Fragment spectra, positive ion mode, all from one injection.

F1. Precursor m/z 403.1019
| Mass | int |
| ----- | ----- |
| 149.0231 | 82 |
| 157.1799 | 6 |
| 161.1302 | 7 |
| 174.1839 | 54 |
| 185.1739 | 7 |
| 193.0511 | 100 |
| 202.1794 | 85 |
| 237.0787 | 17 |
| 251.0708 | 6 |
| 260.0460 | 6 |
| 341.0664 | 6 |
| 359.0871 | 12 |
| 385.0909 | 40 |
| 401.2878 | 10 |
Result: Ion C20H19O9+, likely [M+H]+ of C20H18O9; structure open. Retention 3.1 min.

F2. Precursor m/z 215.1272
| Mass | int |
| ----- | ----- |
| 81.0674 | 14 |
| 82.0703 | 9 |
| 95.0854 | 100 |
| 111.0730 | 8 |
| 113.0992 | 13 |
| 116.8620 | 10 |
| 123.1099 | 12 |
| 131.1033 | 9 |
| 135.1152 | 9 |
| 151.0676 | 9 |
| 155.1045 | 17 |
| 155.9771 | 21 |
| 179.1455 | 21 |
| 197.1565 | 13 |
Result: Ion C11H19O4+, likely [M+H]+ of C11H18O4; structure open. Retention 3.0 min.

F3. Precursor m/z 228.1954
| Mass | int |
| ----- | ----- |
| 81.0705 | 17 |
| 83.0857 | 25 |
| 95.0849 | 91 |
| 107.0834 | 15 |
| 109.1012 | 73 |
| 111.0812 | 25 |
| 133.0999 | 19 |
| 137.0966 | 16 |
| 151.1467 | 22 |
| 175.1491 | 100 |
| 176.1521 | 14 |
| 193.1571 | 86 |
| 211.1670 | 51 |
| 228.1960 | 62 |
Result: Ion formula C13H26NO2+; adduct and structure open. A better scan would help confirm this. Retention 3.2 min.
Fragment ions: m/z 228.1960 C13H26NO2+ (precursor); m/z 193.1571 C13H21O+ loss of H2O + NH3; m/z 111.0812 C7H11O+ loss of C6H15NO; m/z 109.1012 C8H13+ loss of C5H13NO2; m/z 95.0849 C7H11+ loss of C6H15NO2; m/z 83.0857 C6H11+ loss of C7H15NO2; m/z 81.0705 C6H9+ loss of C7H17NO2

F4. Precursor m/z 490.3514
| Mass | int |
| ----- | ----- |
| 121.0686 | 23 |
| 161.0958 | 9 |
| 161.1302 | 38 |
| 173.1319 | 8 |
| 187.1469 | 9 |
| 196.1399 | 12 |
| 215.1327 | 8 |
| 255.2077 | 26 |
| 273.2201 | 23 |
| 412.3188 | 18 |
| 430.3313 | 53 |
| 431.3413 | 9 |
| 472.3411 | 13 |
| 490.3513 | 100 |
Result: Ion formula probably C29H48NO5+. Likely class: Steroids and steroid derivatives. Retention 3.2 min.
Chance of each structure for C29H47NO5 [M+H]+: 0.08 CC(=O)OC1CC2C3CCC4C(=O)C(O)CCC4(C)C3CCC2(C)C1C(C)C1NCC(C)CC1O; 0.04 CC(=O)OC1CC(CO)CNC12OC1CC3C4CCC5CC(O)CCC5(C)C4CCC3(C)C1C2C (in silico); 0.88 not listed
Fragment ions: m/z 490.3513 C29H48NO5+ (precursor); m/z 472.3411 C29H46NO4+ loss of H2O; m/z 431.3413 C27H45NO3+•; m/z 430.3313 C27H44NO3+ loss of C2H4O2; m/z 412.3188 C27H42NO2+ loss of C2H6O3; m/z 273.2201 C19H29O+; m/z 187.1469 C14H19+; m/z 173.1319 C13H17+; m/z 161.0958 C11H13O+

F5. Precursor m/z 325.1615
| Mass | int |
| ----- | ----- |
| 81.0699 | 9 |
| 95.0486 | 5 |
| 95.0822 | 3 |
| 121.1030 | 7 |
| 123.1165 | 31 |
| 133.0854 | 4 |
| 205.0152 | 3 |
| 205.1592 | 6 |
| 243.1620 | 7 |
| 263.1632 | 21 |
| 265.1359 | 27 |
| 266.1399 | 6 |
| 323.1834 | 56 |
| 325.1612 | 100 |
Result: Ion formula probably C15H26NaO6+. A better scan would help confirm this. Retention 3.4 min.

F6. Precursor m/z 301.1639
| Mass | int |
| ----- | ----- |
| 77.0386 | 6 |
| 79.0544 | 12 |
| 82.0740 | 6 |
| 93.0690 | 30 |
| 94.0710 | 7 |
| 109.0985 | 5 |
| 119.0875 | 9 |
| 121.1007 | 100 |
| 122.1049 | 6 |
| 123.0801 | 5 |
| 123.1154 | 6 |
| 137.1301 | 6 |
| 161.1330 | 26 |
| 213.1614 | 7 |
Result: Ion C15H25O6+, likely [M+H]+ of C15H24O6; structure open. Retention 3.1 min.
Fragment ions: m/z 161.1330 C12H17+ loss of C3H8O6; m/z 123.0801 C8H11O+ loss of C7H14O5; m/z 121.1007 C9H13+ loss of C6H12O6; m/z 93.0690 C7H9+; m/z 79.0544 C6H7+; m/z 77.0386 C6H5+

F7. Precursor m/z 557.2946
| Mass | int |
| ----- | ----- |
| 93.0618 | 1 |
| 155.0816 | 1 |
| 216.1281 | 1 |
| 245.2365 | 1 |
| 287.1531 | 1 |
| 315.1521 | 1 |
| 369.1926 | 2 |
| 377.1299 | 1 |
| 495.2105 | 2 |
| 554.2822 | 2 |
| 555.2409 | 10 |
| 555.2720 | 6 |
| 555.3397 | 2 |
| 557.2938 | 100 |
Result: No formula scored well. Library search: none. Retention 3.3 min.

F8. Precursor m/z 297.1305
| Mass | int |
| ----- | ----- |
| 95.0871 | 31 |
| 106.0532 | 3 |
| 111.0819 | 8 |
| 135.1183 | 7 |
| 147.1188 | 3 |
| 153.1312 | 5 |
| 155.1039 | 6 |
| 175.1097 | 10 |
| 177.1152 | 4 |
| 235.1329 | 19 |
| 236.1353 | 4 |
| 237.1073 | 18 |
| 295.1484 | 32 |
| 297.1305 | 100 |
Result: Ion formula C13H22NaO6+; adduct and structure open. A better scan would help confirm this. Retention 3.0 min.

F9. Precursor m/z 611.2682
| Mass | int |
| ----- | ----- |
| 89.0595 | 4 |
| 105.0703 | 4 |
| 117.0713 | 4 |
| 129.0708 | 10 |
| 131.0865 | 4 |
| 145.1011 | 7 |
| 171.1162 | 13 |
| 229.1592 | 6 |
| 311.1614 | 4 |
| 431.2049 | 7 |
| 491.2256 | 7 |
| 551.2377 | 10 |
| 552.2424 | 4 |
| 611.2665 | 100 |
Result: Ion formula probably C28H44NaO13+. A better scan would help confirm this. Retention 3.3 min.
Fragment ions: m/z 611.2665 C28H44NaO13+ (precursor); m/z 431.2049 C22H32NaO7+ loss of C6H12O6; m/z 311.1614 C18H24NaO3+; m/z 229.1592 C16H21O+; m/z 171.1162 C13H15+; m/z 145.1011 C11H13+; m/z 105.0703 C8H9+; m/z 89.0595 C4H9O2+

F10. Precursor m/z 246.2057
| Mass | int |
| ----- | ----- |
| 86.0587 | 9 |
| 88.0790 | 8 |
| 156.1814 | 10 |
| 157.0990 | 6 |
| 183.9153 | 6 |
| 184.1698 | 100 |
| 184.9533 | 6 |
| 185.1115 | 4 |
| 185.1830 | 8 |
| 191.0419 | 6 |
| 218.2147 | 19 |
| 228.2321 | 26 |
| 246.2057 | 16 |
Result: Ion C13H28NO3+, likely [M+H]+ of C13H27NO3; structure open. A better scan would help confirm this. Retention 3.2 min.
Fragment ions: m/z 246.2057 C13H28NO3+ (precursor); m/z 184.1698 C11H22NO+ loss of C2H6O2

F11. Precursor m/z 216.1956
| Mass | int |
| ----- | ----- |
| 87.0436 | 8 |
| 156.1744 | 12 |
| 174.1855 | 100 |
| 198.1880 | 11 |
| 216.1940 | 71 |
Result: Ion C12H26NO2+, likely [M+H]+ of C12H25NO2; structure open. A better scan would help confirm this. Retention 3.2 min.
Chance of each structure for C12H25NO2 [M+H]+: 0.13 CC(=O)NCCCCCCCCCCO (in silico); 0.04 CCCCCCCCN(CCO)C(C)=O (in silico); 0.83 not listed
Fragment ions: m/z 216.1940 C12H26NO2+ (precursor); m/z 174.1855 C10H24NO+ loss of C2H2O; m/z 156.1744 C10H22N+ loss of C2H4O2; m/z 87.0436 C4H7O2+ loss of C8H19N

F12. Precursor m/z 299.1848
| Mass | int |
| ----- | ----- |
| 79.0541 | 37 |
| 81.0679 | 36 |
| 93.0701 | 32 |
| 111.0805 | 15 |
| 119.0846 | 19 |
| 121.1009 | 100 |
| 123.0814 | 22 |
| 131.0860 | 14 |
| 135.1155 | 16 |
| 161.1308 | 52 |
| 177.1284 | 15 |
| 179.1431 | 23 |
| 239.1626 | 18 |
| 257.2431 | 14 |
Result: Ion formula probably C16H27O5+. A better scan would help confirm this. Retention 3.1 min.
Chance of each structure for C16H26O5 [M+H]+: 0.16 CC(=O)OCCCC(=O)C1(C)CC(OC(C)=O)CC1(C)C; 0.08 COC1OC(OC(C)=O)C23OCCC2C(C)CCC3C1C; 0.04 CC(=O)OCCCC12OC1(C)CC(OC(C)=O)CC2(C)C; 0.72 not listed
Fragment ions: m/z 239.1626 C14H23O3+ loss of C2H4O2; m/z 179.1431 C12H19O+ loss of C4H8O4; m/z 131.0860 C10H11+ loss of C6H16O5; m/z 121.1009 C9H13+ loss of C7H14O5; m/z 119.0846 C9H11+ loss of C7H16O5; m/z 111.0805 C7H11O+ loss of C9H16O4; m/z 93.0701 C7H9+; m/z 79.0541 C6H7+

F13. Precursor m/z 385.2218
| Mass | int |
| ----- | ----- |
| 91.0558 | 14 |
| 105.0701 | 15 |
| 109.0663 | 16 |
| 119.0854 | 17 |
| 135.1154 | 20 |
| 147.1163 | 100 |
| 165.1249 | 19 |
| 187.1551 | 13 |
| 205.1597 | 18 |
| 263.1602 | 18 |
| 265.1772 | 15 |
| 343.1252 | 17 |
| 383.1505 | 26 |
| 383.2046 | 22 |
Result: Ion formula probably C20H33O7+. Retention 3.3 min.

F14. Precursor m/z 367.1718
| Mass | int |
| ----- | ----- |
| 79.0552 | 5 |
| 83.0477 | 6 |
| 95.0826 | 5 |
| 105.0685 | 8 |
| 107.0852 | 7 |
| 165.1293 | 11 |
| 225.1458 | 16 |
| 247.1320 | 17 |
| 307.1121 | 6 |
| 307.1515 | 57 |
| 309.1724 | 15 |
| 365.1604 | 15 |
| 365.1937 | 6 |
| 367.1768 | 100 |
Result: Losses from the precursor: C2H4O2 to 307.1515. By mass alone: 107.0852 C8H11+. No formula scored well. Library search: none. Retention 3.0 min.

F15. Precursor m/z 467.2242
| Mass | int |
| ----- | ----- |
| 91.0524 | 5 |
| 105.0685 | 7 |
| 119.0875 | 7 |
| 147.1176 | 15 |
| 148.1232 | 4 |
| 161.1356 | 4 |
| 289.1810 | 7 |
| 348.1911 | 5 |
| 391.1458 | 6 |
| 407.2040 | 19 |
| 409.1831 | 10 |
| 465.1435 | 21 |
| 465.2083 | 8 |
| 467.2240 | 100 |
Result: Ion formula probably C22H36NaO9+. A better scan would help confirm this. Retention 3.3 min.

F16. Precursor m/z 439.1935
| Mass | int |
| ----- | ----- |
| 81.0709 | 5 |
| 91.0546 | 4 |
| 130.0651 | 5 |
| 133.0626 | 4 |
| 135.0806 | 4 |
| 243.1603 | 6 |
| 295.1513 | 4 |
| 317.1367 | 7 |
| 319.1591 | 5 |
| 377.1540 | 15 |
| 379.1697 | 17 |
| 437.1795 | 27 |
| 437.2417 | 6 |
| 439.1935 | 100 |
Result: Ion formula probably C20H32NaO9+. A better scan would help confirm this. Retention 3.0 min.
Fragment ions: m/z 439.1935 C20H32NaO9+ (precursor); m/z 379.1697 C18H28NaO7+ loss of C2H4O2; m/z 377.1540 C18H26NaO7+ loss of C2H6O2; m/z 295.1513 C14H24NaO5+ loss of C6H8O4; m/z 243.1603 C13H23O4+ loss of C7H9NaO5; m/z 135.0806 C9H11O+; m/z 133.0626 C7H10NaO+; m/z 91.0546 C7H7+

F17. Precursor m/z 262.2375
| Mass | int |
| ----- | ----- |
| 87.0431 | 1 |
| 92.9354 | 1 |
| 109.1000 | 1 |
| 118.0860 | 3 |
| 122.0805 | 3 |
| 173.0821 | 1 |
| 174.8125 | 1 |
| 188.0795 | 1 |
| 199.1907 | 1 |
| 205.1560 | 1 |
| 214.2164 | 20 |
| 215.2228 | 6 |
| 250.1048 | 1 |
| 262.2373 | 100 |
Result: Ion C14H32NO3+, likely [M+H]+ of C14H31NO3; structure open. Retention 3.3 min.
Chance of each structure for C14H31NO3 [M+H]+: 0.35 N,N-bis(2-hydroxyethyl)decan-1-amine oxide, CCCCCCCCCC[N+]([O-])(CCO)CCO; 0.65 not listed
Fragment ions: m/z 262.2373 C14H32NO3+ (precursor); m/z 214.2164 C13H28NO+ loss of CH4O2; m/z 122.0805 C4H12NO3+ loss of C10H20; m/z 118.0860 C5H12NO2+ loss of C9H20O; m/z 109.1000 C8H13+ loss of C6H19NO3; m/z 87.0431 C4H7O2+ loss of C10H25NO

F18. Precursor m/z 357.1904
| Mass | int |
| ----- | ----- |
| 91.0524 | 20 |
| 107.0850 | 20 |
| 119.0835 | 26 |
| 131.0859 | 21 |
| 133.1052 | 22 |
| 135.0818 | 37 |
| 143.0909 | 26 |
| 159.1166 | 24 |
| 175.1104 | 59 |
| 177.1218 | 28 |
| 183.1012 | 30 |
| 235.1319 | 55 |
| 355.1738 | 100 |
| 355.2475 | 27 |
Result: Ion formula probably C18H29O7+. A better scan would help confirm this. Retention 3.0 min.

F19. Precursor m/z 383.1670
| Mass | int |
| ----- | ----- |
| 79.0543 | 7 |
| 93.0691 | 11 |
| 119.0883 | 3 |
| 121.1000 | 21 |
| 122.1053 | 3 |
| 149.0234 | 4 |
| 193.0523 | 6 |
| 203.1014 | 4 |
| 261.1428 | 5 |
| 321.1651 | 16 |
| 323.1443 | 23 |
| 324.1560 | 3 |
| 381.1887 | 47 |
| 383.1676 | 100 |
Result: Ion C17H28NaO8+, likely [M+Na]+ of C17H28O8; structure open. Retention 3.1 min.
Chance of each structure for C17H28O8 [M+Na]+: 0.25 4,6,8-triacetyloxynonan-2-yl acetate, CC(=O)OC(C)CC(CC(CC(C)OC(C)=O)OC(C)=O)OC(C)=O; 0.23 [5-acetyloxy-3,3-bis(2-acetyloxyethyl)pentyl] acetate, CC(=O)OCCC(CCOC(C)=O)(CCOC(C)=O)CCOC(C)=O; 0.08 [(2R,3R,4R,5S)-3,4,5-triacetyloxynonan-2-yl] acetate, CCCCC(OC(C)=O)C(OC(C)=O)C(OC(C)=O)C(C)OC(C)=O; 0.44 not listed
Fragment ions: m/z 383.1676 C17H28NaO8+ (precursor); m/z 323.1443 C15H24NaO6+ loss of C2H4O2; m/z 321.1651 C16H26NaO5+ loss of CH2O3; m/z 149.0234 C8H5O3+; m/z 121.1000 C9H13+; m/z 93.0691 C7H9+; m/z 79.0543 C6H7+

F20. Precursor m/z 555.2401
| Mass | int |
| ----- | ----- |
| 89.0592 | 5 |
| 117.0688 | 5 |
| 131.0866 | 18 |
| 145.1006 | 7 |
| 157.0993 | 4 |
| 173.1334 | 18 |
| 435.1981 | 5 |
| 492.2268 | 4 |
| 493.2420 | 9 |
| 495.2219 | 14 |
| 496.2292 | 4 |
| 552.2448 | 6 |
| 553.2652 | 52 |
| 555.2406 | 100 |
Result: Ion formula probably C25H40NaO12+. A better scan would help confirm this. Retention 3.4 min.

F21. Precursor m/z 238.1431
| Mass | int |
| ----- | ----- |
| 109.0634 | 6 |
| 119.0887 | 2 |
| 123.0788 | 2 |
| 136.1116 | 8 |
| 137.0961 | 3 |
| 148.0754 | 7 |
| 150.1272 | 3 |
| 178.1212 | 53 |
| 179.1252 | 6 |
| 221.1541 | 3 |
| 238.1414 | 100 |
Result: Losses from the precursor: C2H4O2 to 178.1212. Candidate ion formulas, none certain: C13H20NO3+ (52% of fragment height). The first would be C13H19NO3 as [M+H]+. Under C13H20NO3+: peaks explained: 178.1212 C11H16NO+, 150.1272 C10H16N+, 148.0754 C9H10NO+, 137.0961 C9H13O+, 136.1116 C9H14N+. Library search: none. Retention 3.2 min.

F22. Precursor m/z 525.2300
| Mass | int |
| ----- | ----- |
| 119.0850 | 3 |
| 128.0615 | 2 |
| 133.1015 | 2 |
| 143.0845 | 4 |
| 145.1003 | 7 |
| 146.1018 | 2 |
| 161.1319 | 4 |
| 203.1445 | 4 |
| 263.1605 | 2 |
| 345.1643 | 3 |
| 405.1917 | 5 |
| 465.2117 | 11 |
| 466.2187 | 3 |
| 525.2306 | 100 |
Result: Ion formula probably C24H38NaO11+. Retention 3.2 min.
Fragment ions: m/z 525.2306 C24H38NaO11+ (precursor); m/z 405.1917 C22H29O7+ loss of C2H9NaO4; m/z 263.1605 C14H24NaO3+; m/z 161.1319 C12H17+; m/z 145.1003 C11H13+; m/z 143.0845 C11H11+; m/z 133.1015 C10H13+; m/z 128.0615 C10H8+•; m/z 119.0850 C9H11+

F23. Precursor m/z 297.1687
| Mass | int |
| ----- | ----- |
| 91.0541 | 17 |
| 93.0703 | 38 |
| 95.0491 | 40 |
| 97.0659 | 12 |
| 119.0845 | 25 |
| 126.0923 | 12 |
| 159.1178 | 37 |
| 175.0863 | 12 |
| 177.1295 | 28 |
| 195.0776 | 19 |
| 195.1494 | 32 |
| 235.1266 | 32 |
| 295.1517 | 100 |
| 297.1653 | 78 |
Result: By mass alone: 93.0703 C7H9+, 91.0541 C7H7+. Often a marker: 91.0541 (benzyl or tropylium); isomers are possible. No formula scored well. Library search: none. Retention 3.1 min.

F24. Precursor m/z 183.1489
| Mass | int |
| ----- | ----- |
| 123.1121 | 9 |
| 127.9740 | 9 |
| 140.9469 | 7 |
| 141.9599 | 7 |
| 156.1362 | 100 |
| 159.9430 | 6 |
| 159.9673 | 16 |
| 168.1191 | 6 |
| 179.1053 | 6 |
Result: Ion formula C10H19N2O+; adduct and structure open. A better scan would help confirm this. Much of the strong signal is not assigned to this ion. Retention 3.2 min.

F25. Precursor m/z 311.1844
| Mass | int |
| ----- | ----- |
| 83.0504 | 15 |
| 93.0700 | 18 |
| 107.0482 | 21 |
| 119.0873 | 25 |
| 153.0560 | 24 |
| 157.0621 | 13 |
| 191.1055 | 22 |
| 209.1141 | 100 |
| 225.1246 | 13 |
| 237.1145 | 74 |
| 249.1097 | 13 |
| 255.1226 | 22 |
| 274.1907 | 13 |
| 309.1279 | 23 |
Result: Ion formula probably C17H27O5+. A better scan would help confirm this. Much of the strong signal is not assigned to this ion. Retention 3.4 min.

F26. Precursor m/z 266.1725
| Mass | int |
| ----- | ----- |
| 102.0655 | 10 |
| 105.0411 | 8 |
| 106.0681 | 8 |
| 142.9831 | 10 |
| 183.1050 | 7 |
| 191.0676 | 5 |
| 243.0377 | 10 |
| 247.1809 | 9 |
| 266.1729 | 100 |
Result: Ion formula C13H25NNaO3+; adduct and structure open. Another ion of the same compound would help confirm this. Retention 3.0 min.

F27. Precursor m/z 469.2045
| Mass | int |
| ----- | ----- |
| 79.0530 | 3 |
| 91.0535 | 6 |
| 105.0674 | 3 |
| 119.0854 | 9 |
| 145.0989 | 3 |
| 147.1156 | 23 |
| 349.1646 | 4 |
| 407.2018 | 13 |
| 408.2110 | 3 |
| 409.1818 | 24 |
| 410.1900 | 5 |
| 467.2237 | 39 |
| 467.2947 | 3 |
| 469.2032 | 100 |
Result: Ion C21H34NaO10+, likely [M+Na]+ of C21H34O10; structure open. Another ion of the same compound would help confirm this. Retention 3.2 min.
Fragment ions: m/z 469.2032 C21H34NaO10+ (precursor); m/z 410.1900 C19H31NaO8+•; m/z 409.1818 C19H30NaO8+ loss of C2H4O2; m/z 407.2018 C20H32NaO7+ loss of CH2O3; m/z 349.1646 C19H25O6+ loss of C2H9NaO4; m/z 147.1156 C11H15+; m/z 119.0854 C9H11+; m/z 91.0535 C7H7+

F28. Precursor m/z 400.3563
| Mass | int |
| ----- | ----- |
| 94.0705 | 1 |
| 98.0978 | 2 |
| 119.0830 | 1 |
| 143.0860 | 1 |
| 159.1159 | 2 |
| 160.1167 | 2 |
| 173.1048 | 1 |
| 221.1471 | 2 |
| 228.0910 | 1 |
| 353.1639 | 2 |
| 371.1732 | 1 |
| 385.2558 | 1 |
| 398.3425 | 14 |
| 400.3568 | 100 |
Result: Ion formula probably C27H46NO+. Retention 3.4 min.

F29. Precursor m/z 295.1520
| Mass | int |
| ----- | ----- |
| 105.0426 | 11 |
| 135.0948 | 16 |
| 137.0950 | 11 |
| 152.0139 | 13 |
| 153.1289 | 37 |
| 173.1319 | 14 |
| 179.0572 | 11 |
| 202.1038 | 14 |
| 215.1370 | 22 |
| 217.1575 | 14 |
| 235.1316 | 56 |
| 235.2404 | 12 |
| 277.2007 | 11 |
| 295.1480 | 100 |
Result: Losses from the precursor: C2H4O2 to 235.1316. By mass alone: 173.1319 C13H17+. No formula scored well. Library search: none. Retention 3.0 min.

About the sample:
Species: Homo sapiens
Instrument: maXis
Extract: 90% ethanol
Material: feces (swab extract)
Study: AMG 500 09202016
